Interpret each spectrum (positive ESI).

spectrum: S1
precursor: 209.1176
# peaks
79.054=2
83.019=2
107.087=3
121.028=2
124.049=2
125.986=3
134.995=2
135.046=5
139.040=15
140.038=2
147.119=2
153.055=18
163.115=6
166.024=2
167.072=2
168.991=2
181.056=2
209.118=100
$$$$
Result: Composition C12H17O3+; not identified further. RT = 387 s

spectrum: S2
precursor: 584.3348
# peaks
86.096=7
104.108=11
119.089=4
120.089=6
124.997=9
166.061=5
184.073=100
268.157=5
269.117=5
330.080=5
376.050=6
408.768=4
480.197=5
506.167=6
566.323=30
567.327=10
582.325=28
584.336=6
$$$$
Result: C30H51NO8P+; most likely C30H50NO8P as [M+H]+. No structure assigned. Confidence 0.82. RT = 387 s.
Fragment ions: 584.336 precursor | 566.323 C30H49NO7P+ (H2O lost) | 269.117 C17H17O3+ | 86.096 C5H12N+

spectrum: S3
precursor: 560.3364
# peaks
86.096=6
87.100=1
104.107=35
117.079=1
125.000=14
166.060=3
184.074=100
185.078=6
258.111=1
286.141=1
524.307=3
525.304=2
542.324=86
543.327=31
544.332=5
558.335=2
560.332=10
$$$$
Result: Probably LPC 20:4;O, C28H50NO8P, as [M+H]+. Confidence 0.81. RT = 389 s.
Fragment ions: 560.332 precursor | 542.324 C28H49NO7P+ (H2O lost) | 125.000 C2H6O4P+ | 104.107 C5H14NO+ | 86.096 C5H12N+

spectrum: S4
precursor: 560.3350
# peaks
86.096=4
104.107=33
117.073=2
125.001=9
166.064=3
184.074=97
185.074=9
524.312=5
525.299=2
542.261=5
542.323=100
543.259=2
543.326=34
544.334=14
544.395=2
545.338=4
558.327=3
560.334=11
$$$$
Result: Composition C28H51NO8P+; not identified further. A better scan would help confirm this. RT = 391 s

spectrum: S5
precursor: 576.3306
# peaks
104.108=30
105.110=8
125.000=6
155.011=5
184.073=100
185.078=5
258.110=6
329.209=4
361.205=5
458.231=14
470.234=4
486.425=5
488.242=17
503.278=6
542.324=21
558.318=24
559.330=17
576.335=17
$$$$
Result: C28H51NO9P+; most likely C28H50NO9P as [M+H]+. No structure assigned. Confidence 0.77. RT = 393 s.
Fragment ions: 576.335 precursor | 558.318 C28H49NO8P+ (H2O lost) | 503.278 C25H44O8P+ (C3H7NO lost) | 488.242 C23H39NO8P+ (C5H12O lost) | 458.231 C22H37NO7P+ (C6H14O2 lost) | 329.209 C14H34O6P+ | 258.110 C8H21NO6P+ | 155.011 C3H8O5P+ | 125.000 C2H6O4P+

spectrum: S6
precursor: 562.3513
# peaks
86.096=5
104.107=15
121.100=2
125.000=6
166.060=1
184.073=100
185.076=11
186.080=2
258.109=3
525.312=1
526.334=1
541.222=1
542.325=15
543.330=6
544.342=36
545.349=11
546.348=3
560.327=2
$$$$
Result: Probably PC 20:2, C28H52NO8P, as [M+H]+. Confidence 0.78. RT = 394 s.
Fragment ions: 545.349 C28H52NO7P+• | 125.000 C2H6O4P+ | 104.107 C5H14NO+ | 86.096 C5H12N+

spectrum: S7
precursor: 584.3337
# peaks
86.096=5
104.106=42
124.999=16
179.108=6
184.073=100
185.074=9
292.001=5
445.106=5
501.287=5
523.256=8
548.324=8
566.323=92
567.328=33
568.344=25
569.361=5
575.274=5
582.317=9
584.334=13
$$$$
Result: Tentatively the lipid PC 22:5 (C30H50NO8P, [M+H]+). A better scan would help confirm this. Confidence 0.54. RT = 397 s.
Fragment ions: 584.334 precursor | 566.323 C30H49NO7P+ (H2O lost) | 124.999 C2H6O4P+ | 86.096 C5H12N+

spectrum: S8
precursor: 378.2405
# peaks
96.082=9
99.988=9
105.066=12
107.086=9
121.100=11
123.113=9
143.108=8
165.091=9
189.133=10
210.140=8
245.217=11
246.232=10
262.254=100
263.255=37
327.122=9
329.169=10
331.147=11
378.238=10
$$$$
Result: Ion formula probably C18H37NO5P+. Some main peaks are unassigned, so the spectrum may be mixed. RT = 397 s

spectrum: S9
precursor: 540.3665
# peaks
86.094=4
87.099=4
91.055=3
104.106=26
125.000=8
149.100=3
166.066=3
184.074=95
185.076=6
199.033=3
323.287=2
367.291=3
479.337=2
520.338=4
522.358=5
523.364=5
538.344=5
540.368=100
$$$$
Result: Composition C26H55NO8P+; not identified further. A better scan would help confirm this. RT = 398 s

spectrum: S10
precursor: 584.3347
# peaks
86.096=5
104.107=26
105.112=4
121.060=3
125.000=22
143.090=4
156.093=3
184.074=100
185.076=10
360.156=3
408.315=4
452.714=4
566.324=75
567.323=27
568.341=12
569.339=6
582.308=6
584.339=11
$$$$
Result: C30H51NO8P+; most likely C30H50NO8P as [M+H]+. No structure assigned. Confidence 0.91. RT = 398 s.
Fragment ions: 584.339 precursor | 566.324 C30H49NO7P+ (H2O lost) | 125.000 C2H6O4P+ | 104.107 C5H14NO+ | 86.096 C5H12N+

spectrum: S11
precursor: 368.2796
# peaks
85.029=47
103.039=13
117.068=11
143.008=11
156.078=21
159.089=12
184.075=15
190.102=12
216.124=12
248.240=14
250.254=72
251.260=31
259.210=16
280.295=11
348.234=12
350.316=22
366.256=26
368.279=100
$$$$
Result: Ion formula probably C21H38NO4+. RT = 398 s

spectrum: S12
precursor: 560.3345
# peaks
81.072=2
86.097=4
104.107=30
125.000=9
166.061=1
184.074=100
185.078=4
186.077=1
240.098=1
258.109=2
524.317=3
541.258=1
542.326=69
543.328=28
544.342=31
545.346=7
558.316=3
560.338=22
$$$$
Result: Composition C28H51NO8P+; not identified further. RT = 399 s

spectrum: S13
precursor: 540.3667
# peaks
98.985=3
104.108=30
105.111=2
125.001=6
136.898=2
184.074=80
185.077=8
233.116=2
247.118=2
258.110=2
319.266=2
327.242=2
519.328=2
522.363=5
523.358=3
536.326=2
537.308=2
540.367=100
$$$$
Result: Composition C26H55NO8P+; not identified further. A better scan would help confirm this. Confidence 0.94. RT = 399 s.
Fragment ions: 540.367 precursor | 125.001 C2H6O4P+

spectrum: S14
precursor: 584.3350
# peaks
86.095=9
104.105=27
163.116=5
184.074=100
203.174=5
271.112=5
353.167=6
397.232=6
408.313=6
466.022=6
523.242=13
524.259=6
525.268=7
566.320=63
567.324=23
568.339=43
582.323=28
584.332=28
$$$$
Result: Composition C30H51NO8P+; not identified further. A better scan would help confirm this. RT = 399 s

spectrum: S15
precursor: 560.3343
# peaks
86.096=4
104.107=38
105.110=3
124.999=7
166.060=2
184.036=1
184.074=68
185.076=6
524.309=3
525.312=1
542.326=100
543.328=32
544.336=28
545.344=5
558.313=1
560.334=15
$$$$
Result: Probably LPC 20:4;O, C28H50NO8P, as [M+H]+. Confidence 0.81. RT = 400 s.
Fragment ions: 560.334 precursor | 542.326 C28H49NO7P+ (H2O lost) | 124.999 C2H6O4P+ | 104.107 C5H14NO+ | 86.096 C5H12N+

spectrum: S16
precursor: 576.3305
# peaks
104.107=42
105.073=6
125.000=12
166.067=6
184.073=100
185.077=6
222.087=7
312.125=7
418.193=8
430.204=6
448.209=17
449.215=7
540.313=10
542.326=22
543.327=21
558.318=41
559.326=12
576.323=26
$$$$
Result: C28H51NO9P+; most likely C28H50NO9P as [M+H]+. No structure assigned. Confidence 0.78. RT = 400 s.
Fragment ions: 576.323 precursor | 559.326 C28H50NO8P+• | 558.318 C28H49NO8P+ (H2O lost) | 448.209 C20H35NO8P+ (C8H16O lost) | 125.000 C2H6O4P+ | 104.107 C5H14NO+

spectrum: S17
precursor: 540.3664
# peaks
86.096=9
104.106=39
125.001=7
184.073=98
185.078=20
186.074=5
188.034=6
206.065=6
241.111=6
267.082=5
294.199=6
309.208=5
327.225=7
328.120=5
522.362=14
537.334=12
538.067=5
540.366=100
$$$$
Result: Ion formula probably C26H55NO8P+. Confidence 0.86. RT = 400 s.
Fragment ions: 540.366 precursor | 125.001 C2H6O4P+ | 104.106 C5H14NO+ | 86.096 C5H12N+

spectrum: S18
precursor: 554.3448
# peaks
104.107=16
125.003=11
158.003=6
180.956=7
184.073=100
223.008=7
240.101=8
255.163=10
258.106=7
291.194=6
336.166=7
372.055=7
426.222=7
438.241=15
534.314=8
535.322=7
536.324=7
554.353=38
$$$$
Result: C26H53NO9P+; most likely C26H52NO9P as [M+H]+. No structure assigned. Confidence 0.76. RT = 400 s.
Fragment ions: 438.241 C23H37NO5P+ (C3H16O4 lost) | 240.101 C15H14NO2+ | 104.107 C5H14NO+

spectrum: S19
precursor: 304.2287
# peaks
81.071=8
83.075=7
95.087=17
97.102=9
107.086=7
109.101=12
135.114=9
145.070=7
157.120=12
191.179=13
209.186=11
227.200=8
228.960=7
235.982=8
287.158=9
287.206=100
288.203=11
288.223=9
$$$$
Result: Fragments with one fitting formula: 109.101 C8H13+. RT = 400 s

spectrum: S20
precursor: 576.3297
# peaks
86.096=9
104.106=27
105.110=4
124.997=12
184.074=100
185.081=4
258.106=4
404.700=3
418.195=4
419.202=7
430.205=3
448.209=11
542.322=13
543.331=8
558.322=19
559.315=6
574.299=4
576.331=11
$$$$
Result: C28H51NO9P+; most likely C28H50NO9P as [M+H]+. No structure assigned. Confidence 0.80. RT = 401 s.
Fragment ions: 576.331 precursor | 448.209 C20H35NO8P+ (C8H16O lost) | 185.081 C9H13O4+ | 104.106 C5H14NO+ | 86.096 C5H12N+

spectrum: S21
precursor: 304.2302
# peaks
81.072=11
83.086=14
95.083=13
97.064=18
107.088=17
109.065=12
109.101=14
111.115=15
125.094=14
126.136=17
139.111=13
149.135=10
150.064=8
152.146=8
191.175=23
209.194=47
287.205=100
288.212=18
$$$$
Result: Ion formula probably C16H34NO2S+. A better scan would help confirm this. Confidence 0.78. RT = 401 s.
Fragment ions: 287.205 C16H31O2S+ (NH3 lost) | 139.111 C9H15O+ (C7H19NOS lost) | 109.101 C8H13+ (C8H21NO2S lost) | 109.065 C7H9O+ (C9H25NOS lost) | 97.064 C6H9O+ | 83.086 C6H11+

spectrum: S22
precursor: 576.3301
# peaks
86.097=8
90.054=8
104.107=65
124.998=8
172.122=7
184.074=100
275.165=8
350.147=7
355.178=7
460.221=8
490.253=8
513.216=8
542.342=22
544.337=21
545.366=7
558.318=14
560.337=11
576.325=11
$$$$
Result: C28H51NO9P+; most likely C28H50NO9P as [M+H]+. No structure assigned. Confidence 0.79. RT = 402 s.
Fragment ions: 576.325 precursor | 558.318 C28H49NO8P+ (H2O lost) | 104.107 C5H14NO+ | 90.054 C3H8NO2+ | 86.097 C5H12N+

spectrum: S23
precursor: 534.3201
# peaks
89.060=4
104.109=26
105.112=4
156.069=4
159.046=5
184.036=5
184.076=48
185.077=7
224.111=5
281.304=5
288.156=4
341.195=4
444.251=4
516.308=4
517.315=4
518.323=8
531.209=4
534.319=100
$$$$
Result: Tentatively the lipid PC 18:2 (C26H48NO8P, [M+H]+). RT = 403 s

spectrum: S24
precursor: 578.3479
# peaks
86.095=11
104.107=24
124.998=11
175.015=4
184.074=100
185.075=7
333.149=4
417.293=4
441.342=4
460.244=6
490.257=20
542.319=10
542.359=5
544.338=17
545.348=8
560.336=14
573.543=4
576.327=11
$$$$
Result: Tentatively the lipid PC 20:2;O (C28H52NO9P, [M+H]+). A better scan would help confirm this. Confidence 0.60. RT = 403 s.
Fragment ions: 560.336 C28H51NO8P+ (H2O lost) | 490.257 C23H41NO8P+ (C5H12O lost) | 460.244 C22H39NO7P+ (C6H14O2 lost) | 104.107 C5H14NO+

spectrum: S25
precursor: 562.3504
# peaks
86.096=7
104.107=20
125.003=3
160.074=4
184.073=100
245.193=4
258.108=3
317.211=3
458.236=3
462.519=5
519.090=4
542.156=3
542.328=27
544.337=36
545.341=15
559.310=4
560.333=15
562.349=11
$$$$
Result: Ion formula probably C26H54NNaO8P+. Another ion of the same compound would help confirm this. Confidence 0.82. RT = 403 s.
Fragment ions: 562.349 precursor | 544.337 C26H52NNaO7P+ (H2O lost) | 104.107 C5H14NO+ | 86.096 C5H12N+

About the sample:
Species: Homo sapiens
Acquired on: maXis 4G
Preparation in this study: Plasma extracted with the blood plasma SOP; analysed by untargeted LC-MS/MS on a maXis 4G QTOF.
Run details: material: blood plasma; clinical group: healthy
Data set: Nobel twin study blood plasma
